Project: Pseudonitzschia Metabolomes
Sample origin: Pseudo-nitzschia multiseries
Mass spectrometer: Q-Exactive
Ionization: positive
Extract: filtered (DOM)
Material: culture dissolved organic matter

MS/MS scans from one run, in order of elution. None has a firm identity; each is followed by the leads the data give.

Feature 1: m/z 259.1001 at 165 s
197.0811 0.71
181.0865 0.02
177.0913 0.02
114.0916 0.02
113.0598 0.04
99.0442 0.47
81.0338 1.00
Formula candidates: C12H19O4S+ (89% of fragment height). Assuming C12H19O4S+: assigned ions: 197.0811 C10H13O4+, 113.0598 C6H9O2+, 99.0442 C5H7O2+, 81.0338 C5H5O+.

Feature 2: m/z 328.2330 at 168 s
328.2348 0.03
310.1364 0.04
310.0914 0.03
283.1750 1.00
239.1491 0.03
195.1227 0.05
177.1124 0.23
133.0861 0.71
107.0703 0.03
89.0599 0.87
Tentatively CCOCCOCCOCCOCCOCCOCCO (C14H30O7, [M+NH4]+). Likely class: Organooxygen compounds. (p = 0.63).
Candidates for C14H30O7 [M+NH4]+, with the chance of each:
- 63% CCOCCOCCOCCOCCOCCOCCO
- 37% other
Peak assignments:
- 89.0599 = C4H9O2+
- 133.0861 = C6H13O3+ (C8H21NO4 lost)
- 177.1124 = C8H17O4+ (C6H17NO3 lost)
- 195.1227 = C8H19O5+ (C6H15NO2 lost)
- 283.1750 = C12H27O7+ (C2H7N lost)
- 328.2348 = C14H34NO7+ (precursor)

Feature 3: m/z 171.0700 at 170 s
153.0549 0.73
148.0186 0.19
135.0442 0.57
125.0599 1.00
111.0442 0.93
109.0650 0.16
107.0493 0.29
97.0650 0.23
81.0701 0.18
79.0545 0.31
By mass alone: 109.0650 C7H9O+, 97.0650 C6H9O+, 81.0701 C6H9+, 79.0545 C6H7+.

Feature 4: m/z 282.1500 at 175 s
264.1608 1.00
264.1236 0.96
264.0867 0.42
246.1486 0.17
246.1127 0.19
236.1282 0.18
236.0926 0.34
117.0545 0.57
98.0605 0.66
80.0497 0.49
By mass alone: 117.0545 C5H9O3+, 98.0605 C5H8NO+, 80.0497 C5H6N+.

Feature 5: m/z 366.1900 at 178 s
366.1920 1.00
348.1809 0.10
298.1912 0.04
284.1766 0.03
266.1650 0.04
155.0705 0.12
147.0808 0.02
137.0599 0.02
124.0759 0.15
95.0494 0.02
Best ion formula, uncertain: C19H28NO6+. (p = 0.65).
Peak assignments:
- 95.0494 = C6H7O+
- 124.0759 = C7H10NO+
- 137.0599 = C8H9O2+
- 147.0808 = C10H11O+
- 155.0705 = C8H11O3+
- 348.1809 = C19H26NO5+ (H2O lost)
- 366.1920 = C19H28NO6+ (precursor)

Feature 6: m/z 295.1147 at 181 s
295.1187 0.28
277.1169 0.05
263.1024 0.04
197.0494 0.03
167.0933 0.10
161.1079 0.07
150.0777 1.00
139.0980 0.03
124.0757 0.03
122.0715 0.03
C11H15N6O4+; most likely C11H14N6O4 as [M+H]+. No structure assigned. A better scan would help confirm this. (p = 0.75).
Candidates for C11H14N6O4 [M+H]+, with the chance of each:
- 17% NC(=O)Nc1ncnc2c1ncn2C1CC(O)C(CO)O1
- 83% other
Peak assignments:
- 150.0777 = C6H8N5+ (C5H7NO4 lost)
- 167.0933 = C7H11N4O+ (C4H4N2O3 lost)
- 295.1187 = C11H15N6O4+ (precursor)

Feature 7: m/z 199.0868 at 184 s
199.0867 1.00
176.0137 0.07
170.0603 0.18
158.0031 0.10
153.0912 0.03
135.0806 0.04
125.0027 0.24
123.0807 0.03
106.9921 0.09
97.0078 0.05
Best ion formula, uncertain: C12H11N2O+. A better scan would help confirm this.

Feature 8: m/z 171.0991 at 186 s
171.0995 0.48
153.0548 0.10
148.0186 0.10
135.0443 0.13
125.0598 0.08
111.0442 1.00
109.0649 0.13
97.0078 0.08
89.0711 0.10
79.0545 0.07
By mass alone: 125.0598 C7H9O2+, 111.0442 C6H7O2+.

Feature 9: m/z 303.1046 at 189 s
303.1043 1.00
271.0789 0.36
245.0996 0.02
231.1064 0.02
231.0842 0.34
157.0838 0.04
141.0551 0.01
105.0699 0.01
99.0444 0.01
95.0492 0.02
Best ion formula, uncertain: C11H20NaO8+. A better scan would help confirm this. (p = 0.54).
Peak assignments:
- 95.0492 = C6H7O+
- 99.0444 = C5H7O2+
- 157.0838 = C6H14NaO3+ (C5H6O5 lost)
- 231.0842 = C8H16NaO6+ (C3H4O2 lost)
- 245.0996 = C9H18NaO6+ (C2H2O2 lost)
- 271.0789 = C10H16NaO7+ (CH4O lost)
- 303.1043 = C11H20NaO8+ (precursor)

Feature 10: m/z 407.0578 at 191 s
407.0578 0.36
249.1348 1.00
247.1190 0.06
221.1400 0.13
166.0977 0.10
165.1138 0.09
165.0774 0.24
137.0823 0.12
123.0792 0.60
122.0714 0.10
By mass alone: 166.0977 C8H12N3O+, 165.1138 C8H13N4+, 137.0823 C6H9N4+, 122.0714 C6H8N3+.

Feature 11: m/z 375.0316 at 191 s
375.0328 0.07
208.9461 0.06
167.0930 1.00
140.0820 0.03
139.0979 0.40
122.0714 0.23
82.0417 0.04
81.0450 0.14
Formula candidates: C9H13N4NaO9P+ (97% of fragment height); C16H12ClN4O3S+ (97% of fragment height). If right, neutral C9H13N4O9P, [M+Na]+. Assuming C9H13N4NaO9P+: peaks explained: 208.9461 C2H3NaO8P+, 167.0930 C7H11N4O+, 139.0979 C6H11N4+, 122.0714 C6H8N3+, 81.0450 C4H5N2+.

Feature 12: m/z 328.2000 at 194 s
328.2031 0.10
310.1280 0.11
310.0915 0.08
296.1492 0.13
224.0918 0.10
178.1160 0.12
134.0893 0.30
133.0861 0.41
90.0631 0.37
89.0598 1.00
By mass alone: 133.0861 C6H13O3+, 89.0598 C4H9O2+.

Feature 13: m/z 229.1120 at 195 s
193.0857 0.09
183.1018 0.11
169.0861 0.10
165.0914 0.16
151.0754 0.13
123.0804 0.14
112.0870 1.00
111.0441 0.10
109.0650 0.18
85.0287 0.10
By mass alone: 123.0804 C8H11O+, 112.0870 C5H10N3+, 109.0650 C7H9O+.

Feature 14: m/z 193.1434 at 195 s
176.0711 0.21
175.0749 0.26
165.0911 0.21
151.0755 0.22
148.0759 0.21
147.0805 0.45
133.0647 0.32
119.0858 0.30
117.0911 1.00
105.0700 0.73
C9H21O4+; most likely C9H20O4 as [M+H]+. No structure assigned.

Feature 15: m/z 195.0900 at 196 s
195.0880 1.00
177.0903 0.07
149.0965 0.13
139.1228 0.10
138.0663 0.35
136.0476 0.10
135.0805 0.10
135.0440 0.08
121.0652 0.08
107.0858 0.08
By mass alone: 149.0965 C10H13O+, 135.0805 C9H11O+, 121.0652 C8H9O+.
